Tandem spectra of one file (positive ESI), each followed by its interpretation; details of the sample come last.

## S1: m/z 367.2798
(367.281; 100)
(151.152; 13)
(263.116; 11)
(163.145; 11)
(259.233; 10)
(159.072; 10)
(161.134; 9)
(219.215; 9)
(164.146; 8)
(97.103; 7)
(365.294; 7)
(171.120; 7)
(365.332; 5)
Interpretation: Tentative composition C20H40NaO4+. A better scan would help confirm this. Elutes at 458 s.

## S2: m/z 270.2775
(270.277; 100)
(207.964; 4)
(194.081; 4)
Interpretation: Tentative composition C17H36NO+. A better scan would help confirm this. Elutes at 457 s.

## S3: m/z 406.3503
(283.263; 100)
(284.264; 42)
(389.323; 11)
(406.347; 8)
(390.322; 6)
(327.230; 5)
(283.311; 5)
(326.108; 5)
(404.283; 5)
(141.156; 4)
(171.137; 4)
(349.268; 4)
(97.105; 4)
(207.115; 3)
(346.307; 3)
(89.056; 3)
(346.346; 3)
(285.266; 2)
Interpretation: Tentative composition C22H48NO5+. A better scan would help confirm this. Much of the strong signal is not assigned to this ion. Elutes at 458 s.

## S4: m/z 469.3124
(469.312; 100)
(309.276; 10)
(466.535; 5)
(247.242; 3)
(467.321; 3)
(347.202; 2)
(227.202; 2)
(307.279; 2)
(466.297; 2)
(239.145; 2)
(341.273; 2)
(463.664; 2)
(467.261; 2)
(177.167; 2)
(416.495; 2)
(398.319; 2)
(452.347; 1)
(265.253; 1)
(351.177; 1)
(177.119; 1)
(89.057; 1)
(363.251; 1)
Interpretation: Tentative composition C24H46NaO7+. This ion alone may not settle the call. Elutes at 448 s.

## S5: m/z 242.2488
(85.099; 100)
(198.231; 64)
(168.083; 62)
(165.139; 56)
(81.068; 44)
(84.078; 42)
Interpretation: Tentative composition C15H32NO+. A better scan would help confirm this. Elutes at 452 s.

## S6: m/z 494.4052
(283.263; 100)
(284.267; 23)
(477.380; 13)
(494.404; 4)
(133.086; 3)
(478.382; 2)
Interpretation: Ion formula C26H56NO7+; adduct and structure open. Much of the strong signal is not assigned to this ion. Elutes at 452 s.

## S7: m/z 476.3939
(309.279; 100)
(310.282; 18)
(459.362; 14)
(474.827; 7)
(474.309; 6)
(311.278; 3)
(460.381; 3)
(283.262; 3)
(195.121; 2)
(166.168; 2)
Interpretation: Ion formula C26H54NO6+; adduct and structure open. Much of the strong signal is not assigned to this ion. Elutes at 463 s.

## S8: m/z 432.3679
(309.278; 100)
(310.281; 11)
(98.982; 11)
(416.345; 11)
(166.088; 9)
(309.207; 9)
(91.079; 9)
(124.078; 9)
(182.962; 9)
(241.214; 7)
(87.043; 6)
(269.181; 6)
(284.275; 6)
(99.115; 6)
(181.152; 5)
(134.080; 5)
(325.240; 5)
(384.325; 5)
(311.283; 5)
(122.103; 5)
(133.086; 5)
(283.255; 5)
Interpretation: Ion formula C24H50NO5+; adduct and structure open. This ion alone may not settle the call. Much of the strong signal is not assigned to this ion. Elutes at 463 s.

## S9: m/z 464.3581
(283.260; 100) = C18H35O2+
(284.265; 19)
(369.302; 10)
(228.210; 8)
(284.196; 8)
(309.274; 7)
(163.145; 7)
(229.193; 7) = C17H25+
(105.041; 7)
(297.244; 7)
(135.121; 6)
(277.283; 6)
(177.124; 6)
(208.058; 6)
(462.360; 6)
(99.078; 6)
(245.041; 6)
(411.253; 5)
(97.099; 5)
(299.055; 5)
(342.017; 5)
(354.132; 5)
Interpretation: Tentative composition C24H50NO7+. Confidence 0.57. Elutes at 452 s.

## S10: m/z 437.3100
(283.262; 100) = C18H35O2+
(89.059; 33) = C4H9O2+
(133.086; 26)
(98.983; 14)
(284.267; 12)
(177.111; 11)
(434.770; 10)
(131.069; 7) = C6H11O3+
(416.243; 6)
(117.092; 6)
(221.135; 5)
(97.102; 5)
(87.045; 4)
(178.113; 4)
(83.085; 4)
(93.113; 4)
(284.227; 4)
(434.274; 4)
(99.117; 4)
(152.053; 4)
(169.203; 4)
(435.301; 4)
Interpretation: Tentative composition C22H45O8+. A better scan would help confirm this. Confidence 0.78. Elutes at 444 s.

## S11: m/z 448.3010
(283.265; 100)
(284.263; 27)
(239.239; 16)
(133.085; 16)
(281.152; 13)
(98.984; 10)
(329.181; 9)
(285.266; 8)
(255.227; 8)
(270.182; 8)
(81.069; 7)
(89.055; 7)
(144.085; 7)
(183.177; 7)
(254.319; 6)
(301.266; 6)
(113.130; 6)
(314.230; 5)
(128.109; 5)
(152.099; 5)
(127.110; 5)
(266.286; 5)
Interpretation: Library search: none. Formula: undetermined. Small ions: 133.085 C6H13O3+, 81.069 C6H9+. Often a marker: 133.085 (polyethylene glycol unit); isomers are possible. Elutes at 443 s.

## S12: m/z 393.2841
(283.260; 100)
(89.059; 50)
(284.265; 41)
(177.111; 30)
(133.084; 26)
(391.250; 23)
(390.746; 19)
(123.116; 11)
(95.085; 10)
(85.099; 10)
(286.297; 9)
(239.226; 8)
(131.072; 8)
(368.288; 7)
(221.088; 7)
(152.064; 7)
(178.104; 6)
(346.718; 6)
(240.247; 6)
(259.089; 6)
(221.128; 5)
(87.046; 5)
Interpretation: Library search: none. Formula: undetermined. Small ions: 123.116 C9H15+, 95.085 C7H11+, 89.059 C4H9O2+. Often a marker: 89.059 (polyethylene glycol unit); isomers are possible. Elutes at 445 s.

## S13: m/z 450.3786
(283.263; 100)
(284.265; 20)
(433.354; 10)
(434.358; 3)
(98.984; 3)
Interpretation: Ion formula C24H52NO6+; adduct and structure open. Much of the strong signal is not assigned to this ion. Elutes at 457 s.

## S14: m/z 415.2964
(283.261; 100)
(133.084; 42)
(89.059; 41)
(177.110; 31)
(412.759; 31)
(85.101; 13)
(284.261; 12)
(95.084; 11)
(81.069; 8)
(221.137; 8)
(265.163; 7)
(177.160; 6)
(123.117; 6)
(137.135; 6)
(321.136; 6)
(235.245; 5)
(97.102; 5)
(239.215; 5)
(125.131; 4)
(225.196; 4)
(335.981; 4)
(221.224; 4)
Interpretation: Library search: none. Formula: undetermined. Small ions: 95.084 C7H11+, 89.059 C4H9O2+, 85.101 C6H13+, 81.069 C6H9+. Often a marker: 89.059 (polyethylene glycol unit); isomers are possible. Elutes at 444 s.

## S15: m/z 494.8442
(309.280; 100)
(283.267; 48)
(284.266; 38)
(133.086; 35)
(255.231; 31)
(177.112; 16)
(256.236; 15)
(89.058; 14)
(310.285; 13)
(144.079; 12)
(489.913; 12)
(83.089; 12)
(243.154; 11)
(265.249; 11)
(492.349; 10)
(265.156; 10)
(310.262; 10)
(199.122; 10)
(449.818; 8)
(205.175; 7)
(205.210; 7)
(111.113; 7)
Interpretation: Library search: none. Formula: undetermined. Small ions: 133.086 C6H13O3+, 89.058 C4H9O2+. Often a marker: 133.086 (polyethylene glycol unit); isomers are possible. Elutes at 447 s.

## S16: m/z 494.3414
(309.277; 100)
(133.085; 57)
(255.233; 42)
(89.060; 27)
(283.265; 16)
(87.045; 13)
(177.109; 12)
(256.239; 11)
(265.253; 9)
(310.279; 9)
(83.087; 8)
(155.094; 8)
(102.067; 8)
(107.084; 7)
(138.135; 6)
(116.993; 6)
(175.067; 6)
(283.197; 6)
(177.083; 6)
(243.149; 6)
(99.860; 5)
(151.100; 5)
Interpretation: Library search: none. Formula: undetermined. Small ions: 107.084 C8H11+, 89.060 C4H9O2+. Often a marker: 89.060 (polyethylene glycol unit); isomers are possible. Elutes at 446 s.

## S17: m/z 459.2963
(283.263; 100) = C18H35O2+
(459.295; 54) = C28H40N2NaO2+ (precursor)
(177.113; 19)
(284.265; 15)
(133.083; 14)
(89.060; 14)
(87.042; 3)
(457.285; 3)
(285.271; 3)
(456.794; 3)
(109.101; 3)
(131.068; 3)
(239.236; 3)
(178.123; 3)
(124.082; 3)
(113.131; 3)
(327.294; 2)
(221.136; 2)
(456.280; 2)
(314.711; 2)
(385.259; 2)
(457.356; 2)
Interpretation: Tentative composition C28H40N2NaO2+. This ion alone may not settle the call. Confidence 0.72. Elutes at 443 s.

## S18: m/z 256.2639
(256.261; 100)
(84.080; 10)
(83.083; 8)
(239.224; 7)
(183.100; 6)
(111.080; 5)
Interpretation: Likely formula C16H33NO ([M+H]+, ion C16H34NO+). Elutes at 467 s.

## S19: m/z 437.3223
(437.324; 100) = C24H46NaO5+ (precursor)
(98.983; 14)
(116.993; 4)
(435.306; 2)
(89.058; 2)
(199.129; 1) = C9H20NaO3+
(383.766; 1)
(82.072; 1)
(179.037; 1)
(283.262; 1) = C18H35O2+
(135.114; 1)
(189.156; 1)
(408.146; 1)
(109.095; 1)
(114.134; 1)
(192.181; 1)
(236.237; 1)
(117.093; 1)
(270.312; 1)
(421.339; 1)
(153.103; 1)
(405.377; 1)
Interpretation: Tentative composition C24H46NaO5+. This ion alone may not settle the call. Confidence 0.59. Elutes at 462 s.

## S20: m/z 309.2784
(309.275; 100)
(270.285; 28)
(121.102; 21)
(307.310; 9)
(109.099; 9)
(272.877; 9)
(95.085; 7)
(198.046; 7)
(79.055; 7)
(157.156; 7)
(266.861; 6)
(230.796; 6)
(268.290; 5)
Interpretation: Ion formula C20H37O2+; adduct and structure open. A better scan would help confirm this. Elutes at 462 s.

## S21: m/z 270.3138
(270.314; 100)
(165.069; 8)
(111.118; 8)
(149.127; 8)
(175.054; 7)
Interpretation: Tentative composition C18H40N+. A better scan would help confirm this. Elutes at 463 s.

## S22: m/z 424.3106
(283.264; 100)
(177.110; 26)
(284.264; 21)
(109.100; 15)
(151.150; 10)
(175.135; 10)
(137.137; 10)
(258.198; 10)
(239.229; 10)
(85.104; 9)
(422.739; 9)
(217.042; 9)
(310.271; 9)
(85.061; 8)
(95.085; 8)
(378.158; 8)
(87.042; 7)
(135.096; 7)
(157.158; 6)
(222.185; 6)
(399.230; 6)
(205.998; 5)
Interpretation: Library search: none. Formula: undetermined. Small ions: 157.158 C10H21O+, 109.100 C8H13+, 95.085 C7H11+. Elutes at 444 s.

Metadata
Species: Homo sapiens
Mass spectrometer: maXis impact HD
Sample: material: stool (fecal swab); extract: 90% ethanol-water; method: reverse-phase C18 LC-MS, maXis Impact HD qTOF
Data set: American Gut Phase 1 - Metabolomics
